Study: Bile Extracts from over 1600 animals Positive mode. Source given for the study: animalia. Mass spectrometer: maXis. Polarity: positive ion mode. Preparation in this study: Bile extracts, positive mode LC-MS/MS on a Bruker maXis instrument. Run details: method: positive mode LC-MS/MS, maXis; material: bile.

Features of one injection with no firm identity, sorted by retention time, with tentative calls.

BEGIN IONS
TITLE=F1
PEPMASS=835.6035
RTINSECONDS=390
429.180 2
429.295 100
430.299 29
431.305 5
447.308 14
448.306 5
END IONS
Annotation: Best ion formula, uncertain: C50H84NaO8+. Class: Steroids and steroid derivatives.

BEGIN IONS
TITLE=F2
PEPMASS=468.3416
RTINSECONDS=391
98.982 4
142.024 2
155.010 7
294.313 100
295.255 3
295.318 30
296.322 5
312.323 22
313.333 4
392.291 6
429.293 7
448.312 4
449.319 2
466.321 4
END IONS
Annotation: Ion formula C23H51NO6P+; adduct and structure open. This scan alone may not settle the call.

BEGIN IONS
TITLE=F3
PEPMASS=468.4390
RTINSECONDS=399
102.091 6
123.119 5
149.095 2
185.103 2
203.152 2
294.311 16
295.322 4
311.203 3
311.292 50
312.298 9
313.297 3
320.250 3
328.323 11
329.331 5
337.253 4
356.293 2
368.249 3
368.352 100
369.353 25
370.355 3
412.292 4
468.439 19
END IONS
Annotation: Tentatively CCCCCCCCCCCCCCCCCC(=O)OCCN1C(C)(C)CC(O)CC1(C)C or a related isomer (C29H57NO3, [M+H]+). Class: Fatty Acyls.
Chance of each structure for C29H57NO3 [M+H]+: CCCCCCCCCCCCCCCCCC(=O)OCCN1C(C)(C)CC(O)CC1(C)C (60%); other (40%)

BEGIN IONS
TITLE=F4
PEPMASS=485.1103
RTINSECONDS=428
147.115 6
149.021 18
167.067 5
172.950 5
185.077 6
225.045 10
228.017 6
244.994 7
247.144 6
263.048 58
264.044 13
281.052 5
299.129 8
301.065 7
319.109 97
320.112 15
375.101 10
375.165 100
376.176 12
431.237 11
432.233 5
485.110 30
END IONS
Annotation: Best ion formula, uncertain: C23H21F3N2NaO3S+. Another ion of the same compound would help confirm this.

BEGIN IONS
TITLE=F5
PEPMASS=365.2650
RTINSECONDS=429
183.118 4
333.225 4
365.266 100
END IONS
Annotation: Ion formula C20H38NaO4+; adduct and structure open. Another ion of the same compound would help confirm this.

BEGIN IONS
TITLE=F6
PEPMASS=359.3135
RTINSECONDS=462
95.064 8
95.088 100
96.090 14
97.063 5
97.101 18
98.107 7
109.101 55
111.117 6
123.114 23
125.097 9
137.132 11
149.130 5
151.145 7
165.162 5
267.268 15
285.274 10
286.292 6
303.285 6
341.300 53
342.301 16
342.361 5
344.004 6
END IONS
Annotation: Ion formula C21H43O4+; adduct and structure open. This scan alone may not settle the call. Some main peaks are unassigned, so the spectrum may be mixed.

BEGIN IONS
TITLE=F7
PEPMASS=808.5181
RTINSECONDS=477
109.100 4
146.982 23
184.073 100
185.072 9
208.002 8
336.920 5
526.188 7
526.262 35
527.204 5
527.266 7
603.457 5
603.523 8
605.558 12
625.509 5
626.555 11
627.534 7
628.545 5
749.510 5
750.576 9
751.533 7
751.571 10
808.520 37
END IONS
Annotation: Tentatively the lipid PC 36:7;O2 (C44H74NO10P, [M+H]+). This scan alone may not settle the call.

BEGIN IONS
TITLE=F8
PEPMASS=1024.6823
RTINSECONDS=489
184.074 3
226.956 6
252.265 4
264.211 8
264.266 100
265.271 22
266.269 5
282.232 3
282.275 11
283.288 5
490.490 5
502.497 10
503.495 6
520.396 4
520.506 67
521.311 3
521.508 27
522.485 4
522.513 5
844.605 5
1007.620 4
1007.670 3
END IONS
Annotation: Tentatively iGb3Cer d18:1/16:0, CCCCCCCCCCCCCC=CC(O)C(COC1OC(CO)C(OC2OC(CO)C(O)C(OC3OC(CO)C(O)C(O)C3O)C2O)C(O)C1O)NC(=O)CCCCCCCCCCCCCCC or a related isomer (C52H97NO18, [M+H]+). Some main peaks are unassigned, so the spectrum may be mixed.

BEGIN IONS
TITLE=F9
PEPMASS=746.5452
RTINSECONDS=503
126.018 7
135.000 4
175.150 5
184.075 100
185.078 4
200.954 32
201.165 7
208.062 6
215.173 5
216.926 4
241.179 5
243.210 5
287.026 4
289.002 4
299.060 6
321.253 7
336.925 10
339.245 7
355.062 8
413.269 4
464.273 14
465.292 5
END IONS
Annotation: Tentatively the lipid LPC 36:6 (C44H78NO7P, [M+H-H2O]+).

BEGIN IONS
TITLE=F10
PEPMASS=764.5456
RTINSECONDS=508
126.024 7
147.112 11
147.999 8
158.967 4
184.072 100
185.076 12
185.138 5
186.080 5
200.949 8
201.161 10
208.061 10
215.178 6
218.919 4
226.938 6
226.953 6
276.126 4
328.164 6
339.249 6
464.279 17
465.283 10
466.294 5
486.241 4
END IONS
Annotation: Tentatively the lipid PC 32:1;O2 (C40H78NO10P, [M+H]+).

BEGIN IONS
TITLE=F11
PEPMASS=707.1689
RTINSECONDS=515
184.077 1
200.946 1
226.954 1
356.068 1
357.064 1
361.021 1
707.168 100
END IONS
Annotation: Likely siloxane background ion. This scan alone may not settle the call.

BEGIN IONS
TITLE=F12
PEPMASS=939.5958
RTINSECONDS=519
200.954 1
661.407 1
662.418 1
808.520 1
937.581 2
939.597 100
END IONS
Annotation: Best ion formula, uncertain: C51H88O13P+. This scan alone may not settle the call.

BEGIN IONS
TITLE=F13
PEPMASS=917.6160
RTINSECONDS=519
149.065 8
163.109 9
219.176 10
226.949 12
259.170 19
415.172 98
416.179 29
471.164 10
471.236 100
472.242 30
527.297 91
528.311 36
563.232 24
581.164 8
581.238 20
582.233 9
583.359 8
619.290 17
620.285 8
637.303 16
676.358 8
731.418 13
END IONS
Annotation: Tentatively CC(C)(C)c1cc(CCC(=O)OCC(CO)(COC(=O)CCc2cc(C(C)(C)C)c(O)c(C(C)(C)C)c2)COC(=O)CCc2cc(C(C)(C)C)c(O)c(C(C)(C)C)c2)cc(C(C)(C)C)c1O (C56H84O10, [M+H]+). This scan alone may not settle the call.
Chance of each structure for C56H84O10 [M+H]+: CC(C)(C)c1cc(CCC(=O)OCC(CO)(COC(=O)CCc2cc(C(C)(C)C)c(O)c(C(C)(C)C)c2)COC(=O)CCc2cc(C(C)(C)C)c(O)c(C(C)(C)C)c2)cc(C(C)(C)C)c1O (66%); other (34%)

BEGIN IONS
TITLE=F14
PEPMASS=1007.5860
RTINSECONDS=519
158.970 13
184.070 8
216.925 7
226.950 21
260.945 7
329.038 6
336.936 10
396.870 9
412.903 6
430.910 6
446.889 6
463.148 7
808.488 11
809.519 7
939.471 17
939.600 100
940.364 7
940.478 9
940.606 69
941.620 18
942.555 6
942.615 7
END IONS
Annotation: Best ion formula, uncertain: C52H89NaO15P+. Another ion of the same compound would help confirm this.

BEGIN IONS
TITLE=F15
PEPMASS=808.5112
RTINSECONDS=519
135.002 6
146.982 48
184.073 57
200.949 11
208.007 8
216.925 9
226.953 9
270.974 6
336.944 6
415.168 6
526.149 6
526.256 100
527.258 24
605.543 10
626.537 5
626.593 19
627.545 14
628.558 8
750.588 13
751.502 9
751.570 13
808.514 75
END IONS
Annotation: Tentatively the lipid PC 36:7;O2 (C44H74NO10P, [M+H]+). This scan alone may not settle the call.

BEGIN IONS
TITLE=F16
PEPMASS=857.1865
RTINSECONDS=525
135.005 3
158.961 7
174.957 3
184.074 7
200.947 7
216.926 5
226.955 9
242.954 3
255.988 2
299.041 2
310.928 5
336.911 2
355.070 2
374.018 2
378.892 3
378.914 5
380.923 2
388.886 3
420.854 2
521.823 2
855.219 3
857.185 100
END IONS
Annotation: Likely siloxane background ion. This scan alone may not settle the call.

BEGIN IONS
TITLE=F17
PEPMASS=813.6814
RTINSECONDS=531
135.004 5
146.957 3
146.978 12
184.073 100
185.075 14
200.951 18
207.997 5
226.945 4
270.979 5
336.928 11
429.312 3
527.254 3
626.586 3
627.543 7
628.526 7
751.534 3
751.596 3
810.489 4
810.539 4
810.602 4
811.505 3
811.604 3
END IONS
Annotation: Probably SM 42:2;O2, C47H93N2O6P, as [M+H]+.

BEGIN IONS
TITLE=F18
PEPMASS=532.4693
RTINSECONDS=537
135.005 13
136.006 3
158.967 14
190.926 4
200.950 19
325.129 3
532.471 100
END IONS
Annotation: Best ion formula, uncertain: C34H62NO3+. This scan alone may not settle the call.

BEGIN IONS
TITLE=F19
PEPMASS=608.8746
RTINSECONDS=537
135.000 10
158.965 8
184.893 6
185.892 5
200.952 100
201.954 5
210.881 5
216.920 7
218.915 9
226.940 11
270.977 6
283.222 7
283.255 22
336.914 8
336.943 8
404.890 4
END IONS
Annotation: Likely inorganic or metal-containing ion.

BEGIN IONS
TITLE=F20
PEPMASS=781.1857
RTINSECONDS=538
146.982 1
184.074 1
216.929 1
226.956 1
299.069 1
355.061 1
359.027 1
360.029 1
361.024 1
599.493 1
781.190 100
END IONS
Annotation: Likely siloxane background ion. This scan alone may not settle the call.

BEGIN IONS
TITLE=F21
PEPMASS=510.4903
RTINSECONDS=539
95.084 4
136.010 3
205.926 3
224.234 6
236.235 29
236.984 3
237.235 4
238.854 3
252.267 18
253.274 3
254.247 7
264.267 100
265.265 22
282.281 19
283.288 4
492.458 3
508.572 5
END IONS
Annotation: Tentatively the lipid Cer 32:1;O2 (C32H63NO3, [M+H]+).

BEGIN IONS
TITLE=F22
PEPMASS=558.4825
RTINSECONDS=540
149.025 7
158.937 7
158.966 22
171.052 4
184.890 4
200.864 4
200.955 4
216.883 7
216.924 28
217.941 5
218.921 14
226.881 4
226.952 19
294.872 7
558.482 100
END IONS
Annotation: Best ion formula, uncertain: C36H64NO3+. This scan alone may not settle the call.
